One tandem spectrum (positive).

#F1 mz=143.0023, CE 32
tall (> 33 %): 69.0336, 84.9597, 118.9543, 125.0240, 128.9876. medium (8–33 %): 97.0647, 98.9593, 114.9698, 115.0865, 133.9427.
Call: Reads as inorganic or metal-containing ion. Estimated probability 0.65. The spectrum may be mixed. Retention time: 15 s.

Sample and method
Mass spectrometer: Thermo Q Exactive HF-X Orbitrap
Preparation in this study: Seminal plasma (50 µL) extracted with methanol containing tryptophan-d5, dried, reconstituted in water-methanol; reversed-phase UPLC HSS T3 C18, Q Exactive HF-X Orbitrap.
Sample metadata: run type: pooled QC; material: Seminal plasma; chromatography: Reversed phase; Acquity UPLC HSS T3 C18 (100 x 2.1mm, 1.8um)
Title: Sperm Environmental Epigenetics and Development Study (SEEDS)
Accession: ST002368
